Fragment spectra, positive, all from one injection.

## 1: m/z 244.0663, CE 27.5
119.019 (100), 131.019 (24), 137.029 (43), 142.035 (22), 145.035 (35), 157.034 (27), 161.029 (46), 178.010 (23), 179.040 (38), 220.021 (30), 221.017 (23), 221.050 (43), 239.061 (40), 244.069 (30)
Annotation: Not annotated.

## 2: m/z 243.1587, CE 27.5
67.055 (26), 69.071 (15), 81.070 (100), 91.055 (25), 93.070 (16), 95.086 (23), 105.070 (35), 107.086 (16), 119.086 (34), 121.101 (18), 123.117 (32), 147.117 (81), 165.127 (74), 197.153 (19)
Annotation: C13H23O4+; most likely C13H22O4 as [M+H]+. No structure assigned. (p = 0.70).
Peaks:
67.055: C5H7+
69.071: C5H9+
81.070: C6H9+
91.055: C7H7+
93.070: C7H9+
95.086: C7H11+
105.070: C8H9+
107.086: C8H11+
119.086: C9H11+
121.101: C9H13+
123.117: C9H15+
147.117: C11H15+ (C2H8O4 lost)
165.127: C11H17O+ (C2H6O3 lost)
197.153: C12H21O2+ (CH2O2 lost)

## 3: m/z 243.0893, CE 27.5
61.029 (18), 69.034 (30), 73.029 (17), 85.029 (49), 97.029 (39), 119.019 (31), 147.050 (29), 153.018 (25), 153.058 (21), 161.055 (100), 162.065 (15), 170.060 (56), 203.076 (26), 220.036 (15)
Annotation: Low-mass fragments fit 97.029 C5H5O2+, 85.029 C4H5O2+.

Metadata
Species named by the depositors: Quercus aliena var. acutiserrata
Instrument: Q Exactive
Study: Reference metabolome of Quercus aliena var. acutiserrata, several tissues, redundant spectra removed
